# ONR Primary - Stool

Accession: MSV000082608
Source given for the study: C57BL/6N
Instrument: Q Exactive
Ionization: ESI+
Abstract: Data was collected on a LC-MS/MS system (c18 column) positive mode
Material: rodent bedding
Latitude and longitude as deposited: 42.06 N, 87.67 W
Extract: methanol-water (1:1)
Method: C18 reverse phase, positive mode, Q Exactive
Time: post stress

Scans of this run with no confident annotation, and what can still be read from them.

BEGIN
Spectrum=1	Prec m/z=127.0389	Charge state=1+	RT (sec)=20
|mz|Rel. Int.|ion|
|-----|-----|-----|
|109.028|100|C6H5O2+ (loss of H2O)|
|82.029|96||
|69.034|75|C4H5O+ (loss of C2H2O2)|
|81.034|68|C5H5O+ (loss of CH2O2)|
|127.039|48|C6H7O3+ precursor|
|100.039|30||
|56.050|27||
|84.044|22||
|55.018|17|C3H3O+ (loss of C3H4O2)|
|72.045|17||
|97.028|17|C5H5O2+ (loss of CH2O)|
|99.044|16|C5H7O2+ (loss of CO)|
|109.039|14||
|81.045|14||
|100.024|13||
|82.065|12||
|105.003|11||
|71.049|11|C4H7O+ (loss of C2O2)|
|83.060|9||
|85.028|8|C4H5O2+ (loss of C2H2O)|
|54.034|7||
|83.013|7|C4H3O2+ (loss of C2H4O)|
|53.039|7|C4H5+ (loss of C2H2O3)|
|108.055|6||
|108.044|5||
|118.035|5||
|100.076|5||
|57.034|4|C3H5O+ (loss of C3H2O2)|
|110.032|4||
|98.060|4||
END
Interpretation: The ion is C6H7O3+. A better scan would help confirm this.

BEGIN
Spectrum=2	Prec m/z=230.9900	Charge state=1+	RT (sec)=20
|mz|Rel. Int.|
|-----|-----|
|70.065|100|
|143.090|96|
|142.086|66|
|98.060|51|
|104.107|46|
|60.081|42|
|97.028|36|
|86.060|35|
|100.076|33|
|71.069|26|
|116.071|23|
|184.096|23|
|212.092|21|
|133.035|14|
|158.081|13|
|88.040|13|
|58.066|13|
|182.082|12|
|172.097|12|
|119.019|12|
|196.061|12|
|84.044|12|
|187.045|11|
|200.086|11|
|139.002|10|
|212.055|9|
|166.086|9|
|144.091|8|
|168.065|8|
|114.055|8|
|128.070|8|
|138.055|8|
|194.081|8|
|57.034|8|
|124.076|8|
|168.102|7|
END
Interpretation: Unknown.

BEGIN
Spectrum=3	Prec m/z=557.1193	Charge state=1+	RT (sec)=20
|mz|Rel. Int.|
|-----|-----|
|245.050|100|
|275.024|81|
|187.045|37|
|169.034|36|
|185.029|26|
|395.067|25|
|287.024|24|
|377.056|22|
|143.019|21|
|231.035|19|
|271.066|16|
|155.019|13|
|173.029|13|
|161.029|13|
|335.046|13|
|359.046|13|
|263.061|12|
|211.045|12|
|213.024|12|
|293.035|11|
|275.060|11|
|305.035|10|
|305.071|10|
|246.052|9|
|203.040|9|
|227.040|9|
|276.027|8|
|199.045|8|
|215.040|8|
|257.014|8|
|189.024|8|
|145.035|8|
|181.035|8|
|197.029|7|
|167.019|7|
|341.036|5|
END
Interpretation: Precursor loses C6H10O5 to 395.067, C6H12O6 to 377.056. Tentative formulas, best first: C17H25N4O17+ 0.08.
